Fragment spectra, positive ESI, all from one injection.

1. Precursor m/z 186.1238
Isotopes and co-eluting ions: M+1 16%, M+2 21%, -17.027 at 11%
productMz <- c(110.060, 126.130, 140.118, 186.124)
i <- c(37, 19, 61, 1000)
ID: Ion formula C8H16N3O2+; adduct and structure open. A better scan would help confirm this. (p = 0.91). Elutes at 726 s. Energy setting: 35.
Peak formulas, by exact mass: 110.060: C6H8NO+ loss of C2H8N2O; 140.118: C7H14N3+ loss of CH2O2; 186.124: precursor
Candidates for C8H15N3O2 [M+H]+, with the chance of each: 12% CC(C)C(NC1=NCCN1)C(=O)O (in silico); 3% 2-(2-amino-5,6-dihydro-4H-pyrimidin-1-yl)butanoic acid, CCC(C(=O)O)N1CCCN=C1N; 85% not listed

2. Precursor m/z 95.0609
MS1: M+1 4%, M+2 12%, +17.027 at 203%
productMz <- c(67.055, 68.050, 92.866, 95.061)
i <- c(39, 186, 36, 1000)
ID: Ion C5H7N2+, likely [M+H]+ of C5H6N2; structure open. (p = 0.78). Elutes at 742 s. Energy setting: 35.
Peak formulas, by exact mass: 68.050: C4H6N+ loss of HCN; 95.061: precursor
Candidates for C5H6N2 [M+H]+, with the chance of each: 34% 2-methylpyrazine, Cc1cnccn1; 9% 1-Vinylimidazole, C=Cn1ccnc1; 5% 3-Pyridinamine, Nc1cccnc1; 52% not listed

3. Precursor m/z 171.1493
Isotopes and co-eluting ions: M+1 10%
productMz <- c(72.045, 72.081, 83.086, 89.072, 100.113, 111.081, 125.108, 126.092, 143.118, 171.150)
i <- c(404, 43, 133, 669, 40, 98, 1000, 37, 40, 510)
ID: Ion C9H19N2O+, likely [M+H]+ of C9H18N2O; structure open. (p = 0.80). Elutes at 787 s. Energy setting: 35.
Peak formulas, by exact mass: 72.045: C3H6NO+ loss of C6H13N; 72.081: C4H10N+ loss of C5H9NO; 83.086: C6H11+ loss of C3H8N2O; 89.072: C3H9N2O+ loss of C6H10; 111.081: C7H11O+ loss of C2H8N2; 125.108: C7H13N2+ loss of C2H6O; 171.150: precursor

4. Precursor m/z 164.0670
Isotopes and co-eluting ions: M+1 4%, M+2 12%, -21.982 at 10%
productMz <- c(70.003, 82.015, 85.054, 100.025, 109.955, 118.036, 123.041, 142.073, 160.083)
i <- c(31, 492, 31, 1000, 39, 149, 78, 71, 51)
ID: Reads as magnesium adduct ion (MgC6H10N3O+). (p = 0.56). Elutes at 737 s. Energy setting: 35.

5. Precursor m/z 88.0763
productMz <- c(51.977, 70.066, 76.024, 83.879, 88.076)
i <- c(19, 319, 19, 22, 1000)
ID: Ion C4H10NO+, likely [M+H]+ of C4H9NO; structure open. (p = 0.78) The spectrum may be mixed. Elutes at 707 s. Energy setting: 35.
Peak formulas, by exact mass: 70.066: C4H8N+ loss of H2O; 88.076: precursor
Candidates for C4H9NO [M+H]+, with the chance of each: 28% 2-(1-Aziridinyl)ethanol, OCCN1CC1; 7% (1-methylaziridin-2-yl)methanol, CN1CC1CO; 6% 1-(methylamino)prop-2-en-1-ol, C=CC(O)NC; 59% not listed

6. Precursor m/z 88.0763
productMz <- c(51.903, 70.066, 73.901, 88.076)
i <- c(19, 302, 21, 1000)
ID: Ion C4H10NO+, likely [M+H]+ of C4H9NO; structure open. (p = 0.78) The spectrum may be mixed. Elutes at 775 s. Energy setting: 35.
Peak formulas, by exact mass: 70.066: C4H8N+ loss of H2O; 88.076: precursor
Candidates for C4H9NO [M+H]+, with the chance of each: 28% 2-(1-Aziridinyl)ethanol, OCCN1CC1; 7% (1-methylaziridin-2-yl)methanol, CN1CC1CO; 5% 1-(methylamino)prop-2-en-1-ol, C=CC(O)NC; 60% not listed

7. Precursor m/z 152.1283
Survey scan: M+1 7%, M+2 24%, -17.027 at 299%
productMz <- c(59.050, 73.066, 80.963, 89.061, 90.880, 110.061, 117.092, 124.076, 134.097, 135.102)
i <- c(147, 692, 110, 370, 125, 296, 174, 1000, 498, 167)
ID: Ion formula C6H18NO3+; adduct and structure open. Elutes at 769 s. Energy setting: 35.

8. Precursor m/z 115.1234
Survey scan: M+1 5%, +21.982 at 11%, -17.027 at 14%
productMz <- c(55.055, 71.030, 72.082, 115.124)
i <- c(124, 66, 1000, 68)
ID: Ion C6H15N2+, likely [M+H]+ of C6H14N2; structure open. (p = 0.73). Elutes at 714 s. Energy setting: 35.
Peak formulas, by exact mass: 55.055: C4H7+ loss of C2H8N2; 72.082: C4H10N+ loss of C2H5N; 115.124: precursor

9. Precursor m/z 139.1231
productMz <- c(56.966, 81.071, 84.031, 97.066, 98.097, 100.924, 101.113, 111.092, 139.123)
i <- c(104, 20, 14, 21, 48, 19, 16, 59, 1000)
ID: Best ion formula, uncertain: C8H15N2+. This spectrum alone may not be enough to confirm it. The spectrum may be mixed. Elutes at 727 s. Energy setting: 35.

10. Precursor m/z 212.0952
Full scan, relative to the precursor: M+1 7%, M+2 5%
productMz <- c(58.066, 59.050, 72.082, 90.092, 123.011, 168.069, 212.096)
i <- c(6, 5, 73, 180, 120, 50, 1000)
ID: Ion formula C7H18NO4S+; adduct and structure open. Likely class: Organic sulfonic acids and derivatives. (p = 1.00). Elutes at 731 s. Energy setting: 35.
Peak formulas, by exact mass: 72.082: C4H10N+ loss of C3H8O4S; 90.092: C4H12NO+ loss of C3H6O3S; 123.011: C3H7O3S+ loss of C4H11NO; 168.069: C5H14NO3S+ loss of C2H4O; 212.096: precursor
Candidates for C7H17NO4S [M+H]+, with the chance of each: 30% C[N+](C)(CCO)CCCS(=O)(=O)[O-]; 70% not listed

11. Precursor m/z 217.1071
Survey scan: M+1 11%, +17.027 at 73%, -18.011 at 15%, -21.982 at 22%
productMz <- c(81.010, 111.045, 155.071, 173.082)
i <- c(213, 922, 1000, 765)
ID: [M+H]+ of C10H16O5; best candidate, uncertain: Lactone G (AA-DEG), O=C1CCCCC(=O)OCCOCCO1. A better scan would help confirm this. (p = 0.58). Elutes at 737 s. Energy setting: 35.
Peak formulas, by exact mass: 111.045: C6H7O2+ loss of C4H10O3; 155.071: C8H11O3+ loss of C2H6O2; 173.082: C8H13O4+ loss of C2H4O
Candidates for C10H16O5 [M+H]+, with the chance of each: 58% Lactone G (AA-DEG), O=C1CCCCC(=O)OCCOCCO1; 42% not listed

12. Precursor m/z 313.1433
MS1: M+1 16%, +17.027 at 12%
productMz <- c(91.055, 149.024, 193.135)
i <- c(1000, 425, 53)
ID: Likely Benzyl butyl phthalate, CCCCOC(=O)c1ccccc1C(=O)OCc1ccccc1 or a close isomer (C19H20O4, [M+H]+). Likely class: Benzene and substituted derivatives. (p = 0.86). Elutes at 782 s. Energy setting: 35.
Peak formulas, by exact mass: 91.055: C7H7+; 149.024: C8H5O3+ loss of C11H16O
Candidates for C19H20O4 [M+H]+, with the chance of each: 86% Benzyl butyl phthalate, CCCCOC(=O)c1ccccc1C(=O)OCc1ccccc1; 14% not listed

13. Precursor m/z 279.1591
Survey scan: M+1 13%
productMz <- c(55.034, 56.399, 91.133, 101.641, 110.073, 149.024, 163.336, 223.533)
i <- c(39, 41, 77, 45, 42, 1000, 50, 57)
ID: Ion C16H23O4+, likely [M+H]+ of C16H22O4; structure open. Likely class: Benzene and substituted derivatives. (p = 0.71). Elutes at 770 s. Energy setting: 35.
Peak formulas, by exact mass: 149.024: C8H5O3+ loss of C8H18O
Candidates for C16H22O4 [M+H]+, with the chance of each: 30% Dibutyl phthalate, CCCCOC(=O)c1ccccc1C(=O)OCCCC; 4% Diisobutyl phthalate, CC(C)COC(=O)c1ccccc1C(=O)OCC(C)C; 4% Octyl hydrogen phthalate, CCCCCCCCOC(=O)c1ccccc1C(=O)O; 62% not listed

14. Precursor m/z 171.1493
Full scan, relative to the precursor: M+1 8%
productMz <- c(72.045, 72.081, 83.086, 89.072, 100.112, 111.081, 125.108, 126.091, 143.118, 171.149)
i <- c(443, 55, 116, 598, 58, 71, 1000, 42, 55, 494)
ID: Ion C9H19N2O+, likely [M+H]+ of C9H18N2O; structure open. (p = 0.84). Elutes at 697 s. Energy setting: 35.
Peak formulas, by exact mass: 72.045: C3H6NO+ loss of C6H13N; 72.081: C4H10N+ loss of C5H9NO; 83.086: C6H11+ loss of C3H8N2O; 89.072: C3H9N2O+ loss of C6H10; 100.112: C6H14N+ loss of C3H5NO; 111.081: C7H11O+ loss of C2H8N2; 125.108: C7H13N2+ loss of C2H6O; 126.091: C7H12NO+ loss of C2H7N; 143.118: C7H15N2O+ loss of C2H4; 171.149: precursor

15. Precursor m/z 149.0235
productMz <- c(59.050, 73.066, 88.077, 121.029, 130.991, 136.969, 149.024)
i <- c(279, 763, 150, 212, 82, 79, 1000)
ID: No formula scored well. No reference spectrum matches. The spectrum may be mixed. Elutes at 702 s. Energy setting: 35.

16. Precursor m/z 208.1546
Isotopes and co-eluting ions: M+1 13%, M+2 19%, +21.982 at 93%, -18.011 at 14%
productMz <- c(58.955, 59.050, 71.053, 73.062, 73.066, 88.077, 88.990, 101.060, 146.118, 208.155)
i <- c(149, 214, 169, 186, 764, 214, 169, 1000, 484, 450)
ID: Best ion formula, uncertain: C9H22NO4+. (p = 0.65). Elutes at 750 s. Energy setting: 35.
Peak formulas, by exact mass: 59.050: C3H7O+ loss of C6H15NO3; 73.066: C4H9O+ loss of C5H13NO3; 101.060: C5H9O2+ loss of C4H13NO2; 208.155: precursor

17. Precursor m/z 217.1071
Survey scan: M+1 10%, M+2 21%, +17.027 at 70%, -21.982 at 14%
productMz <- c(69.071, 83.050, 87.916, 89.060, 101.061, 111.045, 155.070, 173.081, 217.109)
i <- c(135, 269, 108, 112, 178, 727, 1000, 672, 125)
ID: [M+H]+ of C10H16O5; best candidate, uncertain: Lactone G (AA-DEG), O=C1CCCCC(=O)OCCOCCO1. A better scan would help confirm this. (p = 0.58). Elutes at 784 s. Energy setting: 35.
Peak formulas, by exact mass: 69.071: C5H9+ loss of C5H8O5; 83.050: C5H7O+ loss of C5H10O4; 89.060: C4H9O2+ loss of C6H8O3; 101.061: C5H9O2+ loss of C5H8O3; 111.045: C6H7O2+ loss of C4H10O3; 155.070: C8H11O3+ loss of C2H6O2; 173.081: C8H13O4+ loss of C2H4O; 217.109: precursor
Candidates for C10H16O5 [M+H]+, with the chance of each: 58% Lactone G (AA-DEG), O=C1CCCCC(=O)OCCOCCO1; 42% not listed

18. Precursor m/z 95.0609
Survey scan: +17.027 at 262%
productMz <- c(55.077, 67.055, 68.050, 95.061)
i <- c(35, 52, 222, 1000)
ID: Ion C5H7N2+, likely [M+H]+ of C5H6N2; structure open. (p = 0.78). Elutes at 777 s. Energy setting: 35.
Peak formulas, by exact mass: 68.050: C4H6N+ loss of HCN; 95.061: precursor
Candidates for C5H6N2 [M+H]+, with the chance of each: 28% 1-Vinylimidazole, C=Cn1ccnc1; 6% 3-Pyridinamine, Nc1cccnc1; 66% not listed

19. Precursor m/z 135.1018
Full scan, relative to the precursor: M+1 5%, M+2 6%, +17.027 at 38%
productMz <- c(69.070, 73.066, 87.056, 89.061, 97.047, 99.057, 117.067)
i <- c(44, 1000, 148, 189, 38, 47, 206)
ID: Tentatively 2-(2-Ethoxyethoxy)ethanol, CCOCCOCCO or a related isomer (C6H14O3, [M+H]+). Likely class: Organooxygen compounds. (p = 0.52). Elutes at 767 s. Energy setting: 35.
Peak formulas, by exact mass: 69.070: C5H9+ loss of CH6O3; 73.066: C4H9O+ loss of C2H6O2; 89.061: C4H9O2+ loss of C2H6O
Candidates for C6H14O3 [M+H]+, with the chance of each: 47% 2-(2-Ethoxyethoxy)ethanol, CCOCCOCCO; 53% not listed

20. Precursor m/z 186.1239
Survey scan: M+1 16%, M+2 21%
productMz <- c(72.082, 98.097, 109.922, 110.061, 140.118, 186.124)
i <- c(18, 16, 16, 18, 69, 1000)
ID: Ion C8H16N3O2+, likely [M+H]+ of C8H15N3O2; structure open. Likely class: Carboxylic acids and derivatives. (p = 0.72). Elutes at 704 s. Energy setting: 35.
Peak formulas, by exact mass: 72.082: C4H10N+ loss of C4H6N2O2; 98.097: C6H12N+ loss of C2H4N2O2; 110.061: C6H8NO+ loss of C2H8N2O; 140.118: C7H14N3+ loss of CH2O2; 186.124: precursor
Candidates for C8H15N3O2 [M+H]+, with the chance of each: 14% CC(C)C(NC1=NCCN1)C(=O)O (in silico); 3% 2-(2-amino-5,6-dihydro-4H-pyrimidin-1-yl)butanoic acid, CCC(C(=O)O)N1CCCN=C1N; 83% not listed

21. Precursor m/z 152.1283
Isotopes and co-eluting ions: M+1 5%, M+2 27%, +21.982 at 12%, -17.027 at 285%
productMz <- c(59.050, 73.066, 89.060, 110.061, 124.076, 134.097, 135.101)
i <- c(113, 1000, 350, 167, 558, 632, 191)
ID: Tentatively 2-(2-Ethoxyethoxy)ethanol, CCOCCOCCO or a related isomer (C6H14O3, [M+NH4]+). Elutes at 724 s. Energy setting: 35.

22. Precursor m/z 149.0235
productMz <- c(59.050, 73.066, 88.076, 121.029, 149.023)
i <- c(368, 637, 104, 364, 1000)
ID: Best ion formula, uncertain: C8H5O3+. Possibly formed in the source. The spectrum may be mixed. Elutes at 737 s. Energy setting: 35.

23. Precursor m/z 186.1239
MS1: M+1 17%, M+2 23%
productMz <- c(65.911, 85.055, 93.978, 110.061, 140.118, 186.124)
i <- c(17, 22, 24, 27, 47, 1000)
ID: Ion formula C8H16N3O2+; adduct and structure open. A better scan would help confirm this. (p = 0.91). Elutes at 772 s. Energy setting: 35.
Peak formulas, by exact mass: 110.061: C6H8NO+ loss of C2H8N2O; 140.118: C7H14N3+ loss of CH2O2; 186.124: precursor
Candidates for C8H15N3O2 [M+H]+, with the chance of each: 12% CC(C)C(NC1=NCCN1)C(=O)O (in silico); 3% 2-(2-amino-5,6-dihydro-4H-pyrimidin-1-yl)butanoic acid, CCC(C(=O)O)N1CCCN=C1N; 85% not listed

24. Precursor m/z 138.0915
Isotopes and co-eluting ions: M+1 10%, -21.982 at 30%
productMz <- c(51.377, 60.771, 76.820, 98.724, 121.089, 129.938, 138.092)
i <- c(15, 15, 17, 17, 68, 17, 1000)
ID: Ion formula C8H12NO+; adduct and structure open. Possibly formed in the source. Elutes at 772 s. Energy setting: 35.

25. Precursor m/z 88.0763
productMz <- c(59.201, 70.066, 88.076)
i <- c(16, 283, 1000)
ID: Ion C4H10NO+, likely [M+H]+ of C4H9NO; structure open. A better scan would help confirm this. (p = 0.80) The spectrum may be mixed. Elutes at 729 s. Energy setting: 35.
Peak formulas, by exact mass: 70.066: C4H8N+ loss of H2O; 88.076: precursor
Candidates for C4H9NO [M+H]+, with the chance of each: 12% Dimethylacetamide, CC(=O)N(C)C; 5% 1-hydroxy-2,2-dimethylaziridine, CC1(C)CN1O; 5% Isobutyramide, CC(C)C(N)=O; 78% not listed

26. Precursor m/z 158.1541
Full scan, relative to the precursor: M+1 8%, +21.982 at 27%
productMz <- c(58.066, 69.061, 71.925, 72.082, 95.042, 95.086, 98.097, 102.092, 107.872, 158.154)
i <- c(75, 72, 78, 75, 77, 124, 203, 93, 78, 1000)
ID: Best ion formula, uncertain: C9H20NO+. (p = 0.89). Elutes at 777 s. Energy setting: 35.
Peak formulas, by exact mass: 58.066: C3H8N+ loss of C6H12O; 72.082: C4H10N+ loss of C5H10O; 95.086: C7H11+ loss of C2H9NO; 98.097: C6H12N+ loss of C3H8O; 102.092: C5H12NO+ loss of C4H8; 158.154: precursor
Candidates, with the chance of each: 14% 1-(1,1-dimethylpiperidin-1-ium-2-yl)ethanol, CC(O)C1CCCC[N+]1(C)C as [M]+; 5% 1-(4-methylpiperidin-1-yl)propan-2-ol, CC(O)CN1CCC(C)CC1 as [M+H]+; 4% 1-(1,2-dimethylpyrrolidin-2-yl)propan-2-ol, CC(O)CC1(C)CCCN1C as [M+H]+; 77% not listed

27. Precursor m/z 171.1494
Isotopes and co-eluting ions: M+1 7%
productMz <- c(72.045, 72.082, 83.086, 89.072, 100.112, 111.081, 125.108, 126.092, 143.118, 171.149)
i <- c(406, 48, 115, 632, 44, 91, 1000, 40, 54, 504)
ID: Ion C9H19N2O+, likely [M+H]+ of C9H18N2O; structure open. (p = 0.85). Elutes at 742 s. Energy setting: 35.
Peak formulas, by exact mass: 72.045: C3H6NO+ loss of C6H13N; 72.082: C4H10N+ loss of C5H9NO; 83.086: C6H11+ loss of C3H8N2O; 89.072: C3H9N2O+ loss of C6H10; 100.112: C6H14N+ loss of C3H5NO; 111.081: C7H11O+ loss of C2H8N2; 125.108: C7H13N2+ loss of C2H6O; 126.092: C7H12NO+ loss of C2H7N; 143.118: C7H15N2O+ loss of C2H4; 171.149: precursor

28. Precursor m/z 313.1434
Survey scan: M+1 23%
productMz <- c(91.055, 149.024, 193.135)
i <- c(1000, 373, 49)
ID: Likely Benzyl butyl phthalate, CCCCOC(=O)c1ccccc1C(=O)OCc1ccccc1 or a close isomer (C19H20O4, [M+H]+). Likely class: Benzene and substituted derivatives. (p = 0.86). Elutes at 732 s. Energy setting: 35.
Peak formulas, by exact mass: 91.055: C7H7+; 149.024: C8H5O3+ loss of C11H16O
Candidates for C19H20O4 [M+H]+, with the chance of each: 86% Benzyl butyl phthalate, CCCCOC(=O)c1ccccc1C(=O)OCc1ccccc1; 14% not listed

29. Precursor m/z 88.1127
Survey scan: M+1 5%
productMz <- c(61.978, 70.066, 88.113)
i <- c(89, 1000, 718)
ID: Best ion formula, uncertain: C5H14N+. A better scan would help confirm this. Elutes at 694 s. Energy setting: 35.

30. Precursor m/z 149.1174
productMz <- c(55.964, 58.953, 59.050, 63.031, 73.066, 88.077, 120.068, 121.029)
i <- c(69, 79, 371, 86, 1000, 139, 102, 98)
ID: Best ion formula, uncertain: C7H17O3+. This spectrum alone may not be enough to confirm it. (p = 0.83) The spectrum may be mixed. Elutes at 764 s. Energy setting: 35.
Peak formulas, by exact mass: 59.050: C3H7O+ loss of C4H10O2; 73.066: C4H9O+ loss of C3H8O2
Candidates for C7H16O3 [M+H]+, with the chance of each: 15% 1-(1-methoxypropan-2-yloxy)propan-2-ol, COCC(C)OCC(C)O; 85% not listed

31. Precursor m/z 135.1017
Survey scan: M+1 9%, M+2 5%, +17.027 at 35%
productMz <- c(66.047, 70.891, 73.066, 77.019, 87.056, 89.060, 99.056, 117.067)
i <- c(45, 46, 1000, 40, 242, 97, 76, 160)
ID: Tentatively 2-(2-Ethoxyethoxy)ethanol, CCOCCOCCO or a related isomer (C6H14O3, [M+H]+). Likely class: Organooxygen compounds. (p = 0.52). Elutes at 722 s. Energy setting: 35.
Peak formulas, by exact mass: 73.066: C4H9O+ loss of C2H6O2; 89.060: C4H9O2+ loss of C2H6O
Candidates for C6H14O3 [M+H]+, with the chance of each: 47% 2-(2-Ethoxyethoxy)ethanol, CCOCCOCCO; 53% not listed

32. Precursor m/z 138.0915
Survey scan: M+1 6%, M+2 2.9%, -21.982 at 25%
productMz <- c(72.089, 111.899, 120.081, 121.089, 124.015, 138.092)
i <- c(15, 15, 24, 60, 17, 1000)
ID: Ion C8H12NO+, likely [M+H]+ of C8H11NO; structure open. (p = 0.89). Elutes at 750 s. Energy setting: 35.
Peak formulas, by exact mass: 120.081: C8H10N+ loss of H2O; 138.092: precursor
Candidates for C8H11NO [M+H]+, with the chance of each: 4% N-methyl-N-(2-methylphenyl)hydroxylamine, Cc1ccccc1N(C)O; 4% N-(2,6-dimethylphenyl)hydroxylamine, Cc1cccc(C)c1NO; 3% C=C1CC[N+]2([O-])CCC=C12 (in silico); 89% not listed

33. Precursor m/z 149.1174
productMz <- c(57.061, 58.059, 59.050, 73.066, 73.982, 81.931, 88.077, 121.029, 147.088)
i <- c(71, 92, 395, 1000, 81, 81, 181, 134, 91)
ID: Best ion formula, uncertain: C7H17O3+. This spectrum alone may not be enough to confirm it. (p = 0.79) The spectrum may be mixed. Elutes at 697 s. Energy setting: 35.
Peak formulas, by exact mass: 59.050: C3H7O+ loss of C4H10O2; 73.066: C4H9O+ loss of C3H8O2
Candidates for C7H16O3 [M+H]+, with the chance of each: 15% 1-(1-methoxypropan-2-yloxy)propan-2-ol, COCC(C)OCC(C)O; 85% not listed

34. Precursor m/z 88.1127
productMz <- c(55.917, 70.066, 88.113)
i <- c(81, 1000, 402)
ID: Best ion formula, uncertain: C5H14N+. A better scan would help confirm this. The spectrum may be mixed. Elutes at 762 s. Energy setting: 35.

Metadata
Organism or sample type: Mus musculus
Acquired on: Thermo Q Exactive Orbitrap
Preparation in this study: Cells rinsed in ice-cold ammonium acetate, extracted with 80% methanol, dried, resuspended in water/acetonitrile; ZIC-pHILIC HILIC column, Q-Exactive, polarity switching, MS1 resolution 70,000.
Treatment: IL-2 and IL-15 stimulation
Material: primary NK cells from spleen
Title: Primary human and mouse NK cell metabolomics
